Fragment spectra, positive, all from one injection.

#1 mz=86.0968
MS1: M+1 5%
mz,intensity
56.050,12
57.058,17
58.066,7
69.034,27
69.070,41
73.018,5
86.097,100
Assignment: C5H12N+; most likely C5H11N as [M+H]+. No structure assigned. Elutes at 132 s. CE 57.
Ranked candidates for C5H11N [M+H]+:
pentan-2-imine, CCCC(C)=N 0.15
Piperidine, C1CCNCC1 0.10
something else 0.75
Peak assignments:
56.050 = C3H6N+ (loss of C2H6)
58.066 = C3H8N+ (loss of C2H4)
69.070 = C5H9+ (loss of NH3)
86.097 = precursor

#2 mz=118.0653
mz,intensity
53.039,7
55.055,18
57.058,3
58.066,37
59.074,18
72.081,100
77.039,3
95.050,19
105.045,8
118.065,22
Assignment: Composition C8H8N+; not identified further. The spectrum may be mixed. Elutes at 132 s. CE 57.

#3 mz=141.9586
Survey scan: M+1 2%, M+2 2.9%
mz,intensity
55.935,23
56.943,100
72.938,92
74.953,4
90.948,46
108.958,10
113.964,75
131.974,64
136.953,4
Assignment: Reads as inorganic or metal-containing ion. Elutes at 132 s. CE 57.

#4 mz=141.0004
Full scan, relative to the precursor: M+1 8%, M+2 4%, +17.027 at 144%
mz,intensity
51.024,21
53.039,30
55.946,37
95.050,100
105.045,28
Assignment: Composition C6H5O2S+; not identified further. Some main peaks are unassigned, so the spectrum may be mixed. Elutes at 133 s. CE 57.

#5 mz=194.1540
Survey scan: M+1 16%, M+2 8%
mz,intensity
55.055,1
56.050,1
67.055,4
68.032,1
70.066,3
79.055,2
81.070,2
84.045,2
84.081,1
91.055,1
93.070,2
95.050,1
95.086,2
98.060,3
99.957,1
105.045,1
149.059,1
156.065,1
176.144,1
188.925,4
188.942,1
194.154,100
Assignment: C12H20NO+; most likely C12H19NO as [M+H]+. No structure assigned. Elutes at 133 s. CE 57.
Ranked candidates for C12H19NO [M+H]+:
1-azatricyclo[7.3.1.05,13]tridecan-2-one, O=C1CCC2CCCC3CCCN1C32 0.15
4-methyl-9-azatricyclo[7.3.0.03,5]dodecan-8-one, CC1C2CCC(=O)N3CCCC3CC12 0.06
C=CCC1CCCC(=O)N2CCCC12 0.05
something else 0.74
Peak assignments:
55.055 = C4H7+ (loss of C8H13NO)
56.050 = C3H6N+ (loss of C9H14O)
67.055 = C5H7+ (loss of C7H13NO)
70.066 = C4H8N+ (loss of C8H12O)
79.055 = C6H7+ (loss of C6H13NO)
81.070 = C6H9+ (loss of C6H11NO)
84.045 = C4H6NO+ (loss of C8H14)
84.081 = C5H10N+ (loss of C7H10O)
91.055 = C7H7+ (loss of C5H13NO)
93.070 = C7H9+ (loss of C5H11NO)
95.050 = C6H7O+ (loss of C6H13N)
95.086 = C7H11+ (loss of C5H9NO)
98.060 = C5H8NO+ (loss of C7H12)
176.144 = C12H18N+ (loss of H2O)
194.154 = precursor

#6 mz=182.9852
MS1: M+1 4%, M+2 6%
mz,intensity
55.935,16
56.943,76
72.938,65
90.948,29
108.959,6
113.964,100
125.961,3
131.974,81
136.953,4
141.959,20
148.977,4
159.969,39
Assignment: Reads as inorganic or metal-containing ion. Elutes at 134 s. CE 57.

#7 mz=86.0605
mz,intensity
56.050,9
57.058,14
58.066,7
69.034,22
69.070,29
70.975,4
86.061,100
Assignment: C4H8NO+; most likely C4H7NO as [M+H]+. No structure assigned. The spectrum may be mixed. Elutes at 135 s. CE 57.
Ranked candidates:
2-Pyrrolidinone, OC1=NCCC1 as [M+H]+ 0.12
gamma-Aminobutyric acid, NCCCC(=O)O as [M+H-H2O]+ 0.04
something else 0.84
Peak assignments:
56.050 = C3H6N+ (loss of CH2O)
58.066 = C3H8N+ (loss of CO)
69.034 = C4H5O+ (loss of NH3)
86.061 = precursor

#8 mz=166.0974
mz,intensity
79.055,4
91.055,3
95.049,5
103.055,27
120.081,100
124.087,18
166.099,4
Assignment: C8H12N3O+; most likely C8H11N3O as [M+H]+. No structure assigned. The spectrum may be mixed. Elutes at 135 s. CE 57.

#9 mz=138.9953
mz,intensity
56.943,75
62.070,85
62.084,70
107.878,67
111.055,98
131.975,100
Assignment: Reads as inorganic or metal-containing ion. This scan alone may not settle the call. Elutes at 135 s. CE 57.

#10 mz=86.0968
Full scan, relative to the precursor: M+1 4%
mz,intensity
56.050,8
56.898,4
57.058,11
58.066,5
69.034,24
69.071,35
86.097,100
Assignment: C5H12N+; most likely C5H11N as [M+H]+. No structure assigned. Elutes at 136 s. CE 57.
Ranked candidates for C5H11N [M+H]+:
pentan-2-imine, CCCC(C)=N 0.15
Piperidine, C1CCNCC1 0.10
something else 0.75
Peak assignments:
56.050 = C3H6N+ (loss of C2H6)
58.066 = C3H8N+ (loss of C2H4)
69.071 = C5H9+ (loss of NH3)
86.097 = precursor

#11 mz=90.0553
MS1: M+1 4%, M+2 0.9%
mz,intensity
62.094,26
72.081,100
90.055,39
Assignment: Ion formula probably C3H8NO2+. This scan alone may not settle the call. Some main peaks are unassigned, so the spectrum may be mixed. Elutes at 136 s. CE 57.

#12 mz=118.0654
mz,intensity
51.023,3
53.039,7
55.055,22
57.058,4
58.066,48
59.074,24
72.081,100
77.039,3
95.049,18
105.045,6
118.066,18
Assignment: Composition C8H8N+; not identified further. The spectrum may be mixed. Elutes at 137 s. CE 57.

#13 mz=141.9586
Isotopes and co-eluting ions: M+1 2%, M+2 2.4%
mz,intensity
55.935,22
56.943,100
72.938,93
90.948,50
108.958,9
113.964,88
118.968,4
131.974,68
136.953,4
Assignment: Reads as inorganic or metal-containing ion. Elutes at 137 s. CE 57.

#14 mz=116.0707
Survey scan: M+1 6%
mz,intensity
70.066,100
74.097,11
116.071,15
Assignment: C5H10NO2+; most likely C5H9NO2 as [M+H]+. No structure assigned. Likely class: Carboxylic acids and derivatives. Elutes at 137 s. CE 57.
Ranked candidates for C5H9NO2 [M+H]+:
Proline, O=C(O)C1CCCN1 0.34
something else 0.66
Peak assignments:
70.066 = C4H8N+ (loss of CH2O2)
116.071 = precursor

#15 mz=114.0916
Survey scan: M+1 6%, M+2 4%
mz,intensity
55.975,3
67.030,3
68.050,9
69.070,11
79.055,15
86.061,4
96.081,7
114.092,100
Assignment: Composition C6H12NO+; not identified further. Elutes at 138 s. CE 57.
Ranked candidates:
Aminocaproic acid, NCCCCCC(=O)O as [M+H-H2O]+ 0.28
Caprolactam, OC1=NCCCCC1 as [M+H]+ 0.17
Leucine, CC(C)CC(N)C(=O)O as [M+H-H2O]+ 0.03
something else 0.52
Peak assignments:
68.050 = C4H6N+ (loss of C2H6O)
69.070 = C5H9+ (loss of CH3NO)
79.055 = C6H7+ (loss of H2O + NH3)
86.061 = C4H8NO+ (loss of C2H4)
96.081 = C6H10N+ (loss of H2O)
114.092 = precursor

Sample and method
Mass spectrometer: Thermo Q Exactive HF hybrid Orbitrap
Run type: blank
Study: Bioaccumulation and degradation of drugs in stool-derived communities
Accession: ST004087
